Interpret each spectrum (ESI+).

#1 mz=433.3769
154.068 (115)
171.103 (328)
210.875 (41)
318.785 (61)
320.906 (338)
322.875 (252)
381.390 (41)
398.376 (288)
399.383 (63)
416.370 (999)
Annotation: Composition C27H49N2O2+; not identified further. A better scan would help confirm this. Much of the strong signal is not assigned to this ion. RT = 19.6 min

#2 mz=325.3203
95.085 (134) <C7H11+>
109.101 (120) <C8H13+>
121.101 (119) <C9H13+>
123.117 (115) <C9H15+>
214.087 (110)
225.220 (999) <C15H29O+>
253.215 (398)
269.172 (94)
308.159 (231)
325.324 (123) <C20H41N2O+ precursor>
Annotation: Best ion formula, uncertain: C20H41N2O+. A better scan would help confirm this. Estimated probability 0.66. RT = 19.2 min

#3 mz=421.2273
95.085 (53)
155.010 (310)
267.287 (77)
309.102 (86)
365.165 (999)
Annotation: Neutral losses: C4H8 to 365.165. Low-mass fragments fit 95.085 C7H11+. No formula scored well. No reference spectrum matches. RT = 21.5 min

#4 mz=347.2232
142.159 (41) <C9H20N+>
170.096 (146) <C12H12N+>
206.073 (473) <C12H13ClN+>
208.205 (118) <C14H26N+>
264.151 (889) <C16H23ClN+ (C5H9N lost)>
330.197 (867) <C21H29ClN+ (NH3 lost)>
347.224 (999) <C21H32ClN2+ precursor>
Annotation: Best ion formula, uncertain: C21H32ClN2+. Estimated probability 0.66. RT = 19.3 min

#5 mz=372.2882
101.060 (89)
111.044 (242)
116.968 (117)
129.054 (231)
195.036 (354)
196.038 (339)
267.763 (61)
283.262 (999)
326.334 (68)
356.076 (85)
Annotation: Low-mass fragments fit 129.054 C6H9O3+, 111.044 C6H7O2+, 101.060 C5H9O2+. No formula scored well. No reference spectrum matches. RT = 20.0 min

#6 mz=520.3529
110.059 (110)
220.955 (56)
282.072 (41)
307.108 (43) <C16H20O4P+>
313.272 (154)
363.170 (999) <C20H28O4P+>
419.233 (955) <C24H36O4P+>
475.295 (323) <C28H44O4P+ (C2H7N lost)>
Annotation: Tentatively bis(2,4-ditert-butylphenyl) ethyl phosphate, CCOP(=O)(Oc1ccc(C(C)(C)C)cc1C(C)(C)C)Oc1ccc(C(C)(C)C)cc1C(C)(C)C (C30H47O4P, [M+NH4]+). Estimated probability 0.61. RT = 19.2 min.
Candidates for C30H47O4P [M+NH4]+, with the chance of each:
- bis(2,4-ditert-butylphenyl) ethyl phosphate, CCOP(=O)(Oc1ccc(C(C)(C)C)cc1C(C)(C)C)Oc1ccc(C(C)(C)C)cc1C(C)(C)C 61%
- none of these 39%

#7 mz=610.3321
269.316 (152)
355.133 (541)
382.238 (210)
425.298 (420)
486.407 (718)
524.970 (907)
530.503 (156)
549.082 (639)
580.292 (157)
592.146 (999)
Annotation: Likely siloxane background ion. A better scan would help confirm this. Estimated probability 0.93. RT = 19.8 min

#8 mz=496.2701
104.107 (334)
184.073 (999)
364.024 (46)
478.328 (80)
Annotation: Low-mass fragments fit 104.107 C5H14NO+. Possible markers: 104.107 (choline). Candidate ion formulas, none certain: C26H42NO6S+ 0.47. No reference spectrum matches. RT = 21.1 min

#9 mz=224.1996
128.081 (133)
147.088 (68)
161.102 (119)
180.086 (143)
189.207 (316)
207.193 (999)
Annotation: Best ion formula, uncertain: C14H26NO+. Much of the strong signal is not assigned to this ion. RT = 20.7 min

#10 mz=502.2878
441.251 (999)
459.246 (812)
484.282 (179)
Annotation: Composition C23H46NNaO7P+; not identified further. A better scan would help confirm this. Much of the strong signal is not assigned to this ion. RT = 19.7 min

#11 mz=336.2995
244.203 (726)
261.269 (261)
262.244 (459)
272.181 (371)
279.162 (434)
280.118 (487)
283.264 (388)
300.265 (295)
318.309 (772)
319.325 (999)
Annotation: Best ion formula, uncertain: C20H38N3O+. A better scan would help confirm this. Much of the strong signal is not assigned to this ion. RT = 20.4 min

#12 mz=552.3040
120.966 (163)
145.997 (44) <C2H6NNaO3P+>
176.992 (68) <C3H7NaO5P+>
195.002 (171) <C3H9NaO6P+>
389.304 (222) <C25H41O3+>
411.285 (90) <C25H40NaO3+>
429.296 (120)
491.252 (236) <C25H41NaO6P+ (C2H7NO lost)>
509.262 (999) <C25H43NaO7P+ (C2H5N lost)>
Annotation: Tentatively the lipid LPE 22:4 (C27H48NO7P, [M+Na]+). Estimated probability 0.57. RT = 19.9 min

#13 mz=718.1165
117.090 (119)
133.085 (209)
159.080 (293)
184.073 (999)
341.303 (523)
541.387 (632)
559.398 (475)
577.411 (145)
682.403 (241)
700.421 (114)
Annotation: No formula scored well. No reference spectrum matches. RT = 21.0 min

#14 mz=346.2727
91.930 (180)
106.086 (240) <C4H12NO2+>
108.044 (570) <C6H6NO+>
119.085 (218) <C9H11+>
128.953 (216)
143.887 (155)
260.164 (306) <C16H22NO2+ (C6H14 lost)>
298.311 (412)
346.276 (999) <C22H36NO2+ precursor>
Annotation: Ion C22H36NO2+, likely [M+H]+ of C22H35NO2; structure open. Estimated probability 0.70. RT = 20.4 min.
Candidates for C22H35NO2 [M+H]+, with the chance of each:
- Himbacine, CC1OC(=O)C2CC3CCCCC3C(C=CC3CCCC(C)N3C)C12 47%
- none of these 53%

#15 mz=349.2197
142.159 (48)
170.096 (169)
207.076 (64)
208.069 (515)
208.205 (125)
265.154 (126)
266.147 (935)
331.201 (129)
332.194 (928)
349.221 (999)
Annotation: Neutral losses: NH3 to 332.194. Low-mass fragments fit 142.159 C9H20N+. Candidate ion formulas, none certain: C16H30N4NaO3+ 0.34. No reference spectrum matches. RT = 19.5 min

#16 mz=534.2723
271.204 (40) <C19H27O+>
279.113 (75)
321.028 (77)
335.176 (112) <C21H23N2O2+>
377.090 (339) <C24H13N2O3+>
433.152 (999) <C28H21N2O3+>
Annotation: Best ion formula, uncertain: C34H36N3O3+. A better scan would help confirm this. Estimated probability 0.74. RT = 20.0 min

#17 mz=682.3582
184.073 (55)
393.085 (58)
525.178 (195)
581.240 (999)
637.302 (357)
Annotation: Neutral losses: C2H7N to 637.302. Candidate ion formulas, none certain: C35H56NO10S+ 0.10. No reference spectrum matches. RT = 23.1 min

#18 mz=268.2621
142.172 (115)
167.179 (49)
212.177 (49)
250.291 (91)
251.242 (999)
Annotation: Best ion formula, uncertain: C17H34NO+. Much of the strong signal is not assigned to this ion. RT = 21.7 min

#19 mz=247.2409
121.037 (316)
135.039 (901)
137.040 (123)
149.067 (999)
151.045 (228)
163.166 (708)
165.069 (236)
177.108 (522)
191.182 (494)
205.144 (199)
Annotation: Composition C18H31+; not identified further. A better scan would help confirm this. Much of the strong signal is not assigned to this ion. RT = 23.9 min

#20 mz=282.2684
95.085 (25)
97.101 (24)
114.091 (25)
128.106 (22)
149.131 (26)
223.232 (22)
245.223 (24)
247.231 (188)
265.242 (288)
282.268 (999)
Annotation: Neutral losses: NH3 to 265.242. No formula scored well. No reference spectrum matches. RT = 21.6 min

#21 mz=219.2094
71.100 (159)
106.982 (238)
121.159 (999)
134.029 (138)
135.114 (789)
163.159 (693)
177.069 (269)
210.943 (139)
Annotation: Composition C16H27+; not identified further. A better scan would help confirm this. Much of the strong signal is not assigned to this ion. RT = 21.0 min

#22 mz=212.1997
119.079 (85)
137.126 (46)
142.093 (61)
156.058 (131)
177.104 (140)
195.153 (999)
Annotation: Best ion formula, uncertain: C13H26NO+. Much of the strong signal is not assigned to this ion. RT = 20.9 min

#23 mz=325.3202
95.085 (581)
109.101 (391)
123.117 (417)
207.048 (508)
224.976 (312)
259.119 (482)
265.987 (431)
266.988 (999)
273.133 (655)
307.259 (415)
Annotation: Low-mass fragments fit 123.117 C9H15+, 109.101 C8H13+, 95.085 C7H11+. No formula scored well. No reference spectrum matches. RT = 23.7 min

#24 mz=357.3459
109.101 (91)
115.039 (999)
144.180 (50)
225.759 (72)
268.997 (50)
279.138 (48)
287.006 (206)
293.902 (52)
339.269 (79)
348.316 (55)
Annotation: Low-mass fragments fit 115.039 C5H7O3+, 109.101 C8H13+. No formula scored well. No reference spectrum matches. RT = 23.8 min

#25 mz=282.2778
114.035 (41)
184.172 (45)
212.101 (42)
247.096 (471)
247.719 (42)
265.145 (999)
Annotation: Best ion formula, uncertain: C18H36NO+. Much of the strong signal is not assigned to this ion. RT = 19.5 min

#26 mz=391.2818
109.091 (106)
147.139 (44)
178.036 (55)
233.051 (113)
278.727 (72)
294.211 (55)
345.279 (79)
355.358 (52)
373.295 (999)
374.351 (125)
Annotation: Best ion formula, uncertain: C24H39O4+. RT = 21.7 min

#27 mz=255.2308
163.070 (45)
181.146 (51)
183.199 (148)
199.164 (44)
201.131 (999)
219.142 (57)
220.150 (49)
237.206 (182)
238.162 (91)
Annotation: Composition C16H31O2+; not identified further. A better scan would help confirm this. Much of the strong signal is not assigned to this ion. RT = 20.4 min

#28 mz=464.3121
95.085 (120) <C7H11+>
98.984 (141) <H4O4P+>
109.101 (97) <C8H13+>
124.937 (159)
155.010 (999) <C3H8O5P+>
171.138 (119) <C10H19O2+>
292.299 (297) <C20H38N+>
310.310 (707) <C20H40NO+>
341.303 (76) <C21H41O3+>
464.310 (104) <C23H47NO6P+ precursor>
Annotation: Ion C23H47NO6P+, likely [M+H]+ of C23H46NO6P; structure open. Likely class: Glycerophospholipids. Estimated probability 0.77. RT = 23.7 min

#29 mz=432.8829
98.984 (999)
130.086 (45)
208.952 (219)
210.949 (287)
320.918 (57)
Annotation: Likely inorganic or metal-containing ion. Estimated probability 0.80. RT = 21.5 min

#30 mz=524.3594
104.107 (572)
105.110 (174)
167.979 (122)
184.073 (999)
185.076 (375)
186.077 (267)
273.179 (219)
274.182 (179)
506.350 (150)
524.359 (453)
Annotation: Best ion formula, uncertain: C26H53NO7P+. What was isolated is the M+2 isotope of that ion. Estimated probability 0.68. RT = 19.2 min

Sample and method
Sample origin: Mus musculus
Instrument: LTQ Orbitrap Velos
Study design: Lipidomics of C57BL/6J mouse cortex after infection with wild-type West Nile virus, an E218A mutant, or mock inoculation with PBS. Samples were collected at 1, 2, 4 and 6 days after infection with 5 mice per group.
Time: 1 days
Extract: MPLEx chloroform/methanol, lipid phase
Material: brain cortex
Method: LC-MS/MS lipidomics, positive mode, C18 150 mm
Treatment: West Nile virus E218A mutant
Strain: C57BL/6J
Project: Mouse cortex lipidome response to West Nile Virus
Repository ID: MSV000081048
